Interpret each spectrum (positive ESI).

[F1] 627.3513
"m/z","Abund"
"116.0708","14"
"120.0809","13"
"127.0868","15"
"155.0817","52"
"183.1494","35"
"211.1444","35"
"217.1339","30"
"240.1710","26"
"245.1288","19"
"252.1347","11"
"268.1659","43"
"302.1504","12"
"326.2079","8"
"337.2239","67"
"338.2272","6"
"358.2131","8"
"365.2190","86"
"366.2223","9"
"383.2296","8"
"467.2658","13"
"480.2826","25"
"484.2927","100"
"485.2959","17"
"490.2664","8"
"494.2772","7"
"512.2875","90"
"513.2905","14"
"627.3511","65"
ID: Ion C32H47N6O7+, likely [M+H]+ of C32H46N6O7; structure open. Class: Polypeptides. Retention time: 3.3 min.
Candidates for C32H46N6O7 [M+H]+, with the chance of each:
- CCC(C)C(NC(=O)C1CCCN1C(=O)CNC(=O)C1CCCN1C(=O)C(N)Cc1ccccc1)C(=O)N1CCCC1C(=O)O (in silico) 0.07
- CC(C)CC(NC(=O)C1CCCN1C(=O)CNC(=O)C1CCCN1C(=O)C(N)Cc1ccccc1)C(=O)N1CCCC1C(=O)O (in silico) 0.05
- other 0.88
Peak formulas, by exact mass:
- m/z 116.0708 C5H10NO2+
- m/z 120.0809 C8H10N+
- m/z 127.0868 C6H11N2O+
- m/z 155.0817 C7H11N2O2+
- m/z 183.1494 C10H19N2O+
- m/z 211.1444 C11H19N2O2+
- m/z 217.1339 C13H17N2O+
- m/z 240.1710 C12H22N3O2+
- m/z 245.1288 C14H17N2O2+
- m/z 252.1347 C12H18N3O3+
- m/z 268.1659 C13H22N3O3+
- m/z 302.1504 C16H20N3O3+
- m/z 326.2079 C16H28N3O4+
- m/z 358.2131 C20H28N3O3+
- m/z 365.2190 C18H29N4O4+
- m/z 383.2296 C18H31N4O5+
- m/z 467.2658 C26H35N4O4+
- m/z 480.2826 C23H38N5O6+
- m/z 484.2927 C26H38N5O4+
- m/z 490.2664 C24H36N5O6+
- m/z 494.2772 C27H36N5O4+
- m/z 512.2875 C27H38N5O5+
- m/z 627.3511 C32H47N6O7+ precursor

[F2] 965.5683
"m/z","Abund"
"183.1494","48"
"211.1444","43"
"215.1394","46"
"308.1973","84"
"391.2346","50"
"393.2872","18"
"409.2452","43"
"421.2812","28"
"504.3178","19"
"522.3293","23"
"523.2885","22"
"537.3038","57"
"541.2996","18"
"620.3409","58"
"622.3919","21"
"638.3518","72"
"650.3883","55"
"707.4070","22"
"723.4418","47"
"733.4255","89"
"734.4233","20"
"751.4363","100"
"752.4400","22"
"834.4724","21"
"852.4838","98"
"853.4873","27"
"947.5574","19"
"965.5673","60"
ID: Ion C45H77N10O13+, likely [M+H]+ of C45H76N10O13; structure open. Class: Polypeptides. Retention time: 3.3 min.
Candidates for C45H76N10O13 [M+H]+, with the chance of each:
- CCC(C)C(N)C(=O)N1CCCC1C(=O)N1CCCC1C(=O)NC(CC(C)C)C(=O)NC(C(=O)NC(CCC(N)=O)C(=O)NC(C(=O)N1CCCC1C(=O)NC(C(=O)O)C(C)C)C(C)O)C(C)O 0.51
- other 0.49
Peak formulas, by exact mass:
- m/z 183.1494 C10H19N2O+
- m/z 211.1444 C11H19N2O2+
- m/z 215.1394 C10H19N2O3+
- m/z 308.1973 C16H26N3O3+
- m/z 393.2872 C21H37N4O3+
- m/z 947.5574 C45H75N10O12+
- m/z 965.5673 C45H77N10O13+ precursor

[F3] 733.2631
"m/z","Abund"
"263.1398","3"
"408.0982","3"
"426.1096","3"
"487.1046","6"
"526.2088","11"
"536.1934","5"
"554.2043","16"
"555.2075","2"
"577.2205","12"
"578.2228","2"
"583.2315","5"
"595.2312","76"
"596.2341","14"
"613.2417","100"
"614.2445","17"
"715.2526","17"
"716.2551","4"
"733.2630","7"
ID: Precursor loses H2O to 715.2526. Candidate ion formulas, none certain: C35H42FN2O14+ 0.88. The first would be C35H41FN2O14 as [M+H]+. Assuming C35H42FN2O14+: peaks explained: 715.2526 C35H40FN2O13+, 487.1046 C24H20FO10+. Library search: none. Retention time: 3.3 min.

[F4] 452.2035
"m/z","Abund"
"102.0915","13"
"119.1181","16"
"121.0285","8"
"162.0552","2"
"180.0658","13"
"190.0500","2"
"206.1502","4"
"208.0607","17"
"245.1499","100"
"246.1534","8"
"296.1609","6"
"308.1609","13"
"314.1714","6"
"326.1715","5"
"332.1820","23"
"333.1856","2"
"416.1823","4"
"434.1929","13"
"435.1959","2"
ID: Ion formula probably C21H30N3O8+. Retention time: 3.3 min.
Peak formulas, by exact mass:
- m/z 102.0915 C5H12NO+
- m/z 119.1181 C5H15N2O+
- m/z 121.0285 C7H5O2+
- m/z 180.0658 C9H10NO3+
- m/z 208.0607 C10H10NO4+
- m/z 245.1499 C11H21N2O4+
- m/z 296.1609 C14H22N3O4+
- m/z 308.1609 C15H22N3O4+
- m/z 314.1714 C14H24N3O5+
- m/z 326.1715 C15H24N3O5+
- m/z 332.1820 C14H26N3O6+
- m/z 416.1823 C21H26N3O6+
- m/z 434.1929 C21H28N3O7+

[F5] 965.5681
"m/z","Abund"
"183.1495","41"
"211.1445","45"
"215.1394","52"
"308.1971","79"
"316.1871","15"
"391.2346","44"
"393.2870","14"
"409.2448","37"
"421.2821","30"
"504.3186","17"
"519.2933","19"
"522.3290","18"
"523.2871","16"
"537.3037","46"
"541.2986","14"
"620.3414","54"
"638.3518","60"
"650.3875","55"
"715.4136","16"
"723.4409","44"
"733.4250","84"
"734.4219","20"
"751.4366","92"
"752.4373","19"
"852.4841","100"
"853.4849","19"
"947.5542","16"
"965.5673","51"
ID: Ion C45H77N10O13+, likely [M+H]+ of C45H76N10O13; structure open. Class: Polypeptides. Retention time: 3.4 min.
Candidates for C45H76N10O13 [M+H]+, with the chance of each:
- CCC(C)C(N)C(=O)N1CCCC1C(=O)N1CCCC1C(=O)NC(CC(C)C)C(=O)NC(C(=O)NC(CCC(N)=O)C(=O)NC(C(=O)N1CCCC1C(=O)NC(C(=O)O)C(C)C)C(C)O)C(C)O 0.51
- other 0.49
Peak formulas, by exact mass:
- m/z 183.1495 C10H19N2O+
- m/z 211.1445 C11H19N2O2+
- m/z 215.1394 C10H19N2O3+
- m/z 308.1971 C16H26N3O3+
- m/z 393.2870 C21H37N4O3+
- m/z 947.5542 C45H75N10O12+
- m/z 965.5673 C45H77N10O13+ precursor

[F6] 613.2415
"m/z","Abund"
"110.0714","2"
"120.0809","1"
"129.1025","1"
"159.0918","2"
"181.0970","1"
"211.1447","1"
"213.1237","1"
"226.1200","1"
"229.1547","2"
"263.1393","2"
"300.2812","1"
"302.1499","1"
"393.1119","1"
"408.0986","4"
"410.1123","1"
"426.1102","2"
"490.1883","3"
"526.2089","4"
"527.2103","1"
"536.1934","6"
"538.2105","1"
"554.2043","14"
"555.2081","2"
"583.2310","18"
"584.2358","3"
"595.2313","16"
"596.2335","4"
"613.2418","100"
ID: Precursor loses H2O to 595.2313, CH2O to 583.2310. Low-mass fragments fit 159.0918 C10H11N2+, 129.1025 C6H13N2O+, 120.0809 C8H10N+. Candidate ion formulas, none certain: C32H36ClF2N4O4+ 0.47; C31H36F2N4O5P+ 0.47. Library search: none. Retention time: 3.4 min.

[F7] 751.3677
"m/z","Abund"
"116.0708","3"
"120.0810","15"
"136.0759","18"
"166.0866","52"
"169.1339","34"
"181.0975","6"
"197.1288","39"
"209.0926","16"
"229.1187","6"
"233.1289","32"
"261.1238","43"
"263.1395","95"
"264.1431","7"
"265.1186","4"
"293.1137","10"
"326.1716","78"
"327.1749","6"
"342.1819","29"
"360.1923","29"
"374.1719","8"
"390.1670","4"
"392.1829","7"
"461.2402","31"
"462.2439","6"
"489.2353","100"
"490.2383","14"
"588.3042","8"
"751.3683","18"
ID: Likely CC(C)C(NC(=O)C1CCCN1C(=O)C(N)Cc1ccc(O)cc1)C(=O)NC(CCC(=O)O)C(=O)N1CCCC1C(=O)NC(Cc1ccccc1)C(=O)O or a close isomer (C38H50N6O10, [M+H]+). Class: Carboxylic acids and derivatives. Retention time: 3.4 min.
Candidates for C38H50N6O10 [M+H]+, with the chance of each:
- CC(C)C(NC(=O)C1CCCN1C(=O)C(N)Cc1ccc(O)cc1)C(=O)NC(CCC(=O)O)C(=O)N1CCCC1C(=O)NC(Cc1ccccc1)C(=O)O 0.79
- other 0.21
Peak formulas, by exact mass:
- m/z 120.0810 C8H10N+
- m/z 136.0759 C8H10NO+
- m/z 166.0866 C9H12NO2+
- m/z 169.1339 C9H17N2O+
- m/z 181.0975 C9H13N2O2+
- m/z 197.1288 C10H17N2O2+
- m/z 209.0926 C10H13N2O3+
- m/z 233.1289 C13H17N2O2+
- m/z 261.1238 C14H17N2O3+
- m/z 263.1395 C14H19N2O3+
- m/z 326.1716 C15H24N3O5+
- m/z 342.1819 C19H24N3O3+
- m/z 360.1923 C19H26N3O4+
- m/z 374.1719 C19H24N3O5+
- m/z 392.1829 C19H26N3O6+
- m/z 489.2353 C24H33N4O7+
- m/z 751.3683 C38H51N6O10+ precursor

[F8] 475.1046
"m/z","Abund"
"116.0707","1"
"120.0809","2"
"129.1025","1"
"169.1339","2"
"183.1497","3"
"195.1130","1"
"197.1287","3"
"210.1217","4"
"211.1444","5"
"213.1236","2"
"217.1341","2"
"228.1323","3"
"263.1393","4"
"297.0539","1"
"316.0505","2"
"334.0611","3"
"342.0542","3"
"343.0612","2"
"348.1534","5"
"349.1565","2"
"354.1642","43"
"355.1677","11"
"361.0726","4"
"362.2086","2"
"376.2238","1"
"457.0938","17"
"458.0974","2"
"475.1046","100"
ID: Precursor loses H2O to 457.0938. Low-mass fragments fit 169.1339 C9H17N2O+. Formula: undetermined. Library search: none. Retention time: 3.4 min.

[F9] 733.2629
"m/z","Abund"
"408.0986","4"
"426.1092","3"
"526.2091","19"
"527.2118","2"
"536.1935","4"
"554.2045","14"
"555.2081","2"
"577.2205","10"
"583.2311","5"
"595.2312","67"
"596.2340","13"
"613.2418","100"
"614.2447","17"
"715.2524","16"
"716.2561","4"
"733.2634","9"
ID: Precursor loses H2O to 715.2524. Candidate ion formulas, none certain: C35H42FN2O14+ 0.89; C38H41N2O13+ 0.09. The first would be C35H41FN2O14 as [M+H]+. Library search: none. Retention time: 3.4 min.

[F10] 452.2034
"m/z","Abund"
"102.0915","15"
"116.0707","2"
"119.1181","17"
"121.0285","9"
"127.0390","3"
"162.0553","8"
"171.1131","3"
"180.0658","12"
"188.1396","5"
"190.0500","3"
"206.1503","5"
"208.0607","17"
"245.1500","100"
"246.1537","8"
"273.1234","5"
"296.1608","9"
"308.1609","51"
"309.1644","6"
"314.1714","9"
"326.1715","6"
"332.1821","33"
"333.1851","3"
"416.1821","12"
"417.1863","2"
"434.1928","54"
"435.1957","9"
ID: Ion formula probably C21H30N3O8+. Retention time: 3.4 min.
Peak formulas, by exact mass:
- m/z 102.0915 C5H12NO+
- m/z 119.1181 C5H15N2O+
- m/z 121.0285 C7H5O2+
- m/z 162.0553 C9H8NO2+
- m/z 180.0658 C9H10NO3+
- m/z 188.1396 C8H18N3O2+
- m/z 206.1503 C8H20N3O3+
- m/z 208.0607 C10H10NO4+
- m/z 245.1500 C11H21N2O4+
- m/z 273.1234 C15H17N2O3+
- m/z 296.1608 C14H22N3O4+
- m/z 308.1609 C15H22N3O4+
- m/z 314.1714 C14H24N3O5+
- m/z 326.1715 C15H24N3O5+
- m/z 332.1821 C14H26N3O6+
- m/z 416.1821 C21H26N3O6+
- m/z 434.1928 C21H28N3O7+

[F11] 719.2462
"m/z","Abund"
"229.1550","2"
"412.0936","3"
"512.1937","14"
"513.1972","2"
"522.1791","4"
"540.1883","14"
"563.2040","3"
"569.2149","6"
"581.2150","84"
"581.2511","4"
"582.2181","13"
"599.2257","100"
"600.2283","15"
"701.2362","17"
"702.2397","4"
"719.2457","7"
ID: Precursor loses H2O to 701.2362. Candidate ion formulas, none certain: C34H40FN2O14+ 0.77; C37H39N2O13+ 0.15. The first would be C34H39FN2O14 as [M+H]+. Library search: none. Retention time: 3.4 min.

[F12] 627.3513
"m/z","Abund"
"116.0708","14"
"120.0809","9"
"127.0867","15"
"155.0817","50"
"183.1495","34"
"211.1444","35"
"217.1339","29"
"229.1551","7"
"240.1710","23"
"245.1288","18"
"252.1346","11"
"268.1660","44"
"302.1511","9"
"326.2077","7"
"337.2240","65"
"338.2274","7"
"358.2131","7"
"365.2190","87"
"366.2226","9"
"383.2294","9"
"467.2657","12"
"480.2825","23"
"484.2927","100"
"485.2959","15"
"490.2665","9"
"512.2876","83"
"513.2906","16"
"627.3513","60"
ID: Ion C32H47N6O7+, likely [M+H]+ of C32H46N6O7; structure open. Class: Polypeptides. Retention time: 3.4 min.
Candidates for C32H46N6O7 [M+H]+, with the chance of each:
- CCC(C)C(NC(=O)C1CCCN1C(=O)CNC(=O)C1CCCN1C(=O)C(N)Cc1ccccc1)C(=O)N1CCCC1C(=O)O (in silico) 0.07
- CC(C)CC(NC(=O)C1CCCN1C(=O)CNC(=O)C1CCCN1C(=O)C(N)Cc1ccccc1)C(=O)N1CCCC1C(=O)O (in silico) 0.05
- other 0.88
Peak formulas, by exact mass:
- m/z 116.0708 C5H10NO2+
- m/z 120.0809 C8H10N+
- m/z 127.0867 C6H11N2O+
- m/z 155.0817 C7H11N2O2+
- m/z 183.1495 C10H19N2O+
- m/z 211.1444 C11H19N2O2+
- m/z 217.1339 C13H17N2O+
- m/z 229.1551 C11H21N2O3+
- m/z 240.1710 C12H22N3O2+
- m/z 245.1288 C14H17N2O2+
- m/z 252.1346 C12H18N3O3+
- m/z 268.1660 C13H22N3O3+
- m/z 326.2077 C16H28N3O4+
- m/z 358.2131 C20H28N3O3+
- m/z 365.2190 C18H29N4O4+
- m/z 383.2294 C18H31N4O5+
- m/z 467.2657 C26H35N4O4+
- m/z 480.2825 C23H38N5O6+
- m/z 484.2927 C26H38N5O4+
- m/z 490.2665 C24H36N5O6+
- m/z 512.2876 C27H38N5O5+
- m/z 627.3513 C32H47N6O7+ precursor

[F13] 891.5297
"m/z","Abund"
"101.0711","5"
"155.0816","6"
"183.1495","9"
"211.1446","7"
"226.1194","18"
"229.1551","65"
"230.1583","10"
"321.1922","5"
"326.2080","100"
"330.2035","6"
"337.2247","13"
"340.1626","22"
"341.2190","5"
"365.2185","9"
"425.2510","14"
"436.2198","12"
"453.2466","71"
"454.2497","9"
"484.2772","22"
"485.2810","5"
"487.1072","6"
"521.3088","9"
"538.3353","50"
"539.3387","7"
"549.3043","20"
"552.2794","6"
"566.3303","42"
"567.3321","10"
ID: [M+H]+ of C42H70N10O11; a weak lead is CCC(C)C(NC(=O)C(CC(N)=O)NC(=O)C(CCC(N)=O)NC(=O)C1CCCN1C(=O)C(N)CC(C)C)C(=O)N1CCCC1C(=O)N1CCCC1C(=O)NC(CC(C)C)C(=O)O or something close to it. Retention time: 3.5 min.
Candidates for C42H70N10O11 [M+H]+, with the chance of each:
- CCC(C)C(NC(=O)C(CC(N)=O)NC(=O)C(CCC(N)=O)NC(=O)C1CCCN1C(=O)C(N)CC(C)C)C(=O)N1CCCC1C(=O)N1CCCC1C(=O)NC(CC(C)C)C(=O)O 0.13
- other 0.87
Peak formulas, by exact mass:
- m/z 101.0711 C4H9N2O+
- m/z 155.0816 C7H11N2O2+
- m/z 183.1495 C10H19N2O+
- m/z 211.1446 C11H19N2O2+
- m/z 226.1194 C10H16N3O3+
- m/z 229.1551 C11H21N2O3+

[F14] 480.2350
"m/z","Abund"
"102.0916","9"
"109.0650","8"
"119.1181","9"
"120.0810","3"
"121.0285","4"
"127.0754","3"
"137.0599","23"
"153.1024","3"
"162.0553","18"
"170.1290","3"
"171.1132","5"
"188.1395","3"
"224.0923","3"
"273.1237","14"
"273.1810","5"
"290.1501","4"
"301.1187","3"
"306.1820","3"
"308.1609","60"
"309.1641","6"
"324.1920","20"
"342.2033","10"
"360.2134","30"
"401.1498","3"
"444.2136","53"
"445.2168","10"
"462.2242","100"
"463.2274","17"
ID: Precursor loses H2O to 462.2242, 2 H2O to 444.2136. Low-mass fragments fit 119.1181 C5H15N2O+, 109.0650 C7H9O+, 102.0916 C5H12NO+. Candidate ion formulas, none certain: C23H34N3O8+ 0.41; C24H30N7O4+ 0.11. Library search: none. Retention time: 3.5 min.

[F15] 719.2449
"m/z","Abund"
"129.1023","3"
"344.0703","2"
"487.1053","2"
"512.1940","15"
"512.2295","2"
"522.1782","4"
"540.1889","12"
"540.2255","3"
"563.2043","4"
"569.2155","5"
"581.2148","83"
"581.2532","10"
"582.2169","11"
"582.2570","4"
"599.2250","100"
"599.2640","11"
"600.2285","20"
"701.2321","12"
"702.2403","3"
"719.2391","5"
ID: Precursor loses H2O to 701.2321. Candidate ion formulas, none certain: C34H40FN2O14+ 0.75; C37H39N2O13+ 0.24. The first would be C34H39FN2O14 as [M+H]+. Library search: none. Retention time: 3.5 min.

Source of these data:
Organism or sample type: Streptomyces sp.
Acquired on: Q Exactive
Preparation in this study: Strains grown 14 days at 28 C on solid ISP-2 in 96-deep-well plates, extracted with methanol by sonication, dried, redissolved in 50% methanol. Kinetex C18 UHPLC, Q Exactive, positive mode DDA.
This injection: method: C18 reversed phase, positive mode DDA, Q Exactive; time: 14 days; extract: methanol; material: culture extract; medium: ISP-2 agar
Project: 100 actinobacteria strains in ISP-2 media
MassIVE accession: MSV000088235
